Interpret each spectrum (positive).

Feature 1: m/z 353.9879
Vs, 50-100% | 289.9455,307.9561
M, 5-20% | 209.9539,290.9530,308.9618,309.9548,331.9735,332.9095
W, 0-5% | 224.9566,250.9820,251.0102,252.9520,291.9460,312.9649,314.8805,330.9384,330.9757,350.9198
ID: Reads as inorganic or metal-containing ion. Confidence 0.65. RT = 105 s

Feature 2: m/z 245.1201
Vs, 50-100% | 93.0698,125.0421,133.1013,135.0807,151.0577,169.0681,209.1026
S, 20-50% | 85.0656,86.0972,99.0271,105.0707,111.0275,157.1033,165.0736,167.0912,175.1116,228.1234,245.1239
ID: Low-mass fragments fit 93.0698 C7H9+, 85.0656 C5H9O+. RT = 122 s

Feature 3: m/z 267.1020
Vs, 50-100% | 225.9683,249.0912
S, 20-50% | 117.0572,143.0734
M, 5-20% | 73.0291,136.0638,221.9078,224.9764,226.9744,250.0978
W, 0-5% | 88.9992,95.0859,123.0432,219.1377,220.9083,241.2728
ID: Precursor loses H2O to 249.0912. Low-mass fragments fit 73.0291 C3H5O2+. RT = 123 s

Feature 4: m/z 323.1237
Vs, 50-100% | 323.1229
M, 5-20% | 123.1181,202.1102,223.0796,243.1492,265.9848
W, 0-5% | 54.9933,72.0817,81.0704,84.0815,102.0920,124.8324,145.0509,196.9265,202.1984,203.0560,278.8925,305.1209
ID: Low-mass fragments fit 102.0920 C5H12NO+, 84.0815 C5H10N+, 81.0704 C6H9+, 72.0817 C4H10N+. Commonly read as 84.0815 (lysine or pipecolate immonium), though other structures fit. RT = 126 s

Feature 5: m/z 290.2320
Vs, 50-100% | 157.1222 [C9H17O2+],174.1488 [C9H20NO2+],290.2316 [C15H32NO4+ precursor]
S, 20-50% | 98.0963 [C6H12N+],99.0803 [C6H11O+],138.0526,156.1384 [C9H18NO+]
M, 5-20% | 59.0500 [C3H7O+],71.0862 [C5H11+],81.0705 [C6H9+],102.0919 [C5H12NO+],123.1171 [C9H15+],143.0953,175.1549,198.1498,202.1078,273.1128
W, 0-5% | 158.1265
ID: C15H32NO4+; most likely C15H31NO4 as [M+H]+. No structure assigned. Confidence 0.85. RT = 152 s

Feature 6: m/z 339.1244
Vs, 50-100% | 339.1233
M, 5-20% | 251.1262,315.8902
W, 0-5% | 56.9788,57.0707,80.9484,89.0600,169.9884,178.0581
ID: Low-mass fragments fit 89.0600 C4H9O2+, 57.0707 C4H9+. Commonly read as 89.0600 (polyethylene glycol unit), though other structures fit. RT = 153 s

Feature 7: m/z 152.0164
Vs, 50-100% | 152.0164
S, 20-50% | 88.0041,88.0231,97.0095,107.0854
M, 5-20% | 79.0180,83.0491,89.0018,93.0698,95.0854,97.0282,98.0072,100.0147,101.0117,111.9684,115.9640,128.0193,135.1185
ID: Tentative composition C7H6NOS+. RT = 161 s

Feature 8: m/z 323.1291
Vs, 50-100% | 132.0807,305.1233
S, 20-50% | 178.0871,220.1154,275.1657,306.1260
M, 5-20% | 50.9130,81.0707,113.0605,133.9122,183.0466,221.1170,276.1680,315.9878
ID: Low-mass fragments fit 132.0807 C9H10N+, 113.0605 C6H9O2+, 81.0707 C6H9+. RT = 163 s

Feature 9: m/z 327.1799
Vs, 50-100% | 123.0440 [C7H7O2+],253.1429 [C14H21O4+]
S, 20-50% | 85.0285 [C4H5O2+],161.1326 [C12H17+],183.1041,189.1275 [C13H17O+],235.1326 [C14H19O3+],263.9053,309.1736
M, 5-20% | 81.0703 [C6H9+],147.0819,165.0926,171.1185,207.1404,217.1243,254.1501 [C14H22O4+•],311.1041,327.1808 [C17H27O6+ precursor]
ID: C17H27O6+; most likely C17H26O6 as [M+H]+. No structure assigned. Confidence 0.85. RT = 190 s

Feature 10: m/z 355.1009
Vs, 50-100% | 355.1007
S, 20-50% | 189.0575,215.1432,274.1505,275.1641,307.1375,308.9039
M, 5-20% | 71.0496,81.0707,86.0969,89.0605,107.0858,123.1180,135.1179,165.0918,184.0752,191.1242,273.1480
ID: Low-mass fragments fit 165.0918 C10H13O2+, 107.0858 C8H11+, 89.0605 C4H9O2+, 86.0969 C5H12N+, 81.0707 C6H9+, 71.0496 C4H7O+. Commonly read as 89.0605 (polyethylene glycol unit), though other structures fit. RT = 195 s

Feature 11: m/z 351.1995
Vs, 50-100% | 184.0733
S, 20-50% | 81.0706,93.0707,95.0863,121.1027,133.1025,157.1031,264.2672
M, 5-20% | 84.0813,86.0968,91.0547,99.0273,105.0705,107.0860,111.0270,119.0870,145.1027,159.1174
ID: Low-mass fragments fit 159.1174 C12H15+, 107.0860 C8H11+, 105.0705 C8H9+, 95.0863 C7H11+, 93.0707 C7H9+, 91.0547 C7H7+, 86.0968 C5H12N+, 84.0813 C5H10N+, 81.0706 C6H9+. RT = 196 s

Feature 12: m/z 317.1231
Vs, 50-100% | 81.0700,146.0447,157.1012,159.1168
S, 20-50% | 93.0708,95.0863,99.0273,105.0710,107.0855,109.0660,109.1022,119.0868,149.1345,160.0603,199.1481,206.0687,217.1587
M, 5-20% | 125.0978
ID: Low-mass fragments fit 107.0855 C8H11+, 95.0863 C7H11+, 93.0708 C7H9+, 81.0700 C6H9+. RT = 205 s

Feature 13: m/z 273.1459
Vs, 50-100% | 137.1326 [C10H17+],161.1323 [C12H17+]
S, 20-50% | 81.0700 [C6H9+],95.0855 [C7H11+],119.0856 [C9H11+],179.1455,273.1497
M, 5-20% | 67.0550 [C5H7+],83.0858 [C6H11+],133.1012 [C10H13+],135.1185,205.0524,257.1611
W, 0-5% | 105.0706 [C8H9+],107.0864 [C8H11+],121.1019 [C9H13+],123.0816,197.1562
ID: Tentative composition C15H22NaO3+. Confidence 0.54. RT = 221 s

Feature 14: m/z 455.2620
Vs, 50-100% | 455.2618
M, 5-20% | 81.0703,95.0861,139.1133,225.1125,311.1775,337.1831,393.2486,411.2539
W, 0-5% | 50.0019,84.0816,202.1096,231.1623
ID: Low-mass fragments fit 95.0861 C7H11+, 84.0816 C5H10N+, 81.0703 C6H9+. Commonly read as 84.0816 (lysine or pipecolate immonium), though other structures fit. RT = 252 s

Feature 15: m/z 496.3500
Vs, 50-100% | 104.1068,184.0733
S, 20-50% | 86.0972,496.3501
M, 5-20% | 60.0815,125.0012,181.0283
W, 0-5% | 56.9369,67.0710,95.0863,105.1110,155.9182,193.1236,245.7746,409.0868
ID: Low-mass fragments fit 104.1068 C5H14NO+, 86.0972 C5H12N+, 60.0815 C3H10N+. Commonly read as 104.1068 (choline), though other structures fit. RT = 253 s

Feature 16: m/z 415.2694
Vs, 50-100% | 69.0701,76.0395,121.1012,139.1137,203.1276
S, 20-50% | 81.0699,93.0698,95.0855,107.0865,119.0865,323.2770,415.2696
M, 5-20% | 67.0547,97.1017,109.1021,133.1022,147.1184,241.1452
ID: Low-mass fragments fit 121.1012 C9H13+, 97.1017 C7H13+, 95.0855 C7H11+, 93.0698 C7H9+, 81.0699 C6H9+, 76.0395 C2H6NO2+, 69.0701 C5H9+, 67.0547 C5H7+. RT = 255 s

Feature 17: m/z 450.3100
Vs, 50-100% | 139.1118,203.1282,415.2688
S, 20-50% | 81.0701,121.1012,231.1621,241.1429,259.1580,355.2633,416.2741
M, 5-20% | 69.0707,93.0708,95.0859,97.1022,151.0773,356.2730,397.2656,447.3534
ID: Low-mass fragments fit 121.1012 C9H13+, 95.0859 C7H11+, 93.0708 C7H9+, 81.0701 C6H9+, 69.0707 C5H9+. RT = 255 s

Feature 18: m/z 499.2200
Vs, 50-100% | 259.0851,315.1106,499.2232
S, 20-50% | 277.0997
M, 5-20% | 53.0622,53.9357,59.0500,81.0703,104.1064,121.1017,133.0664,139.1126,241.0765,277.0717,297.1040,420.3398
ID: Low-mass fragments fit 139.1126 C9H15O+, 121.1017 C9H13+, 104.1064 C5H14NO+, 81.0703 C6H9+, 59.0500 C3H7O+. RT = 264 s

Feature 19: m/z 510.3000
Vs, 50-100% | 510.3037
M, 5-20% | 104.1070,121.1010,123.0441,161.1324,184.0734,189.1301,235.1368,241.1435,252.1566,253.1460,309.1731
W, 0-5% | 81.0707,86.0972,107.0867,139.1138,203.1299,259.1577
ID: Formula candidates: C26H44N3O5S+, score 0.13. Low-mass fragments fit 161.1324 C12H17+, 121.1010 C9H13+, 104.1070 C5H14NO+, 86.0972 C5H12N+, 81.0707 C6H9+. Commonly read as 104.1070 (choline), though other structures fit. RT = 267 s

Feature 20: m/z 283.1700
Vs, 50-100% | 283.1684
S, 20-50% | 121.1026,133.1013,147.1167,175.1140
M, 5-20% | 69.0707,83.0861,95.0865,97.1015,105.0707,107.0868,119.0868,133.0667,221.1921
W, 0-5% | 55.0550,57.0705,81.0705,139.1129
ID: Low-mass fragments fit 147.1167 C11H15+, 133.1013 C10H13+, 105.0707 C8H9+, 97.1015 C7H13+, 83.0861 C6H11+, 81.0705 C6H9+, 69.0707 C5H9+, 57.0705 C4H9+, 55.0550 C4H7+. RT = 268 s

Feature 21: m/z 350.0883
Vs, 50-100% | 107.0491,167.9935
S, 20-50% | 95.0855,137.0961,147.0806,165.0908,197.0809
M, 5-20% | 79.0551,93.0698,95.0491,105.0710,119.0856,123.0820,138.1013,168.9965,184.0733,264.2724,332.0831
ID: Low-mass fragments fit 119.0856 C9H11+, 95.0855 C7H11+, 93.0698 C7H9+, 79.0551 C6H7+. RT = 281 s

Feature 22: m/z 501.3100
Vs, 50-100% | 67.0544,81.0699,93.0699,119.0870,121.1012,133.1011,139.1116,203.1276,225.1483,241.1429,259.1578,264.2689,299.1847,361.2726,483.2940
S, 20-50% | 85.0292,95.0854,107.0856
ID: Low-mass fragments fit 133.1011 C10H13+, 121.1012 C9H13+, 107.0856 C8H11+, 95.0854 C7H11+, 93.0699 C7H9+, 85.0292 C4H5O2+, 81.0699 C6H9+, 67.0544 C5H7+. RT = 289 s

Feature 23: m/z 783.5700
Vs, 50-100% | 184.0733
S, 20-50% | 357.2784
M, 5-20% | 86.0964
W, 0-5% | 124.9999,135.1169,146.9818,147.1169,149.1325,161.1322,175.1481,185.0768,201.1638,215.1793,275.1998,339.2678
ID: Tentative composition C42H82NNaO8P+. What was isolated is the M+1 isotope of that ion. Confidence 0.63. RT = 291 s

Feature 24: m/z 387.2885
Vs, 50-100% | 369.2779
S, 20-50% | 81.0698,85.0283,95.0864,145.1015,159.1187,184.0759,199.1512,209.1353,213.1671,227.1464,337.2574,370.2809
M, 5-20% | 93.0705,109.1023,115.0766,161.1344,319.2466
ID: Tentative composition C25H39O3+. Possibly formed in the source. RT = 295 s

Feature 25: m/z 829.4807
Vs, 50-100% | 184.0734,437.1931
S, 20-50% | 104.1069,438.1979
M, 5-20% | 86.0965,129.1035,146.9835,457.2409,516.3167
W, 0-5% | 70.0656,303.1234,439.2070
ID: Low-mass fragments fit 104.1069 C5H14NO+, 86.0965 C5H12N+. Commonly read as 104.1069 (choline), though other structures fit. RT = 296 s

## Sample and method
Organism: Homo sapiens
Instrument: Q Exactive
Preparation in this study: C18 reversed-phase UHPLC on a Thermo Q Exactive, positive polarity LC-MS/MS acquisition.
Method: C18 RP-UHPLC, positive mode, Q Exactive
Material: blood plasma
Study: ONR HumanStudy
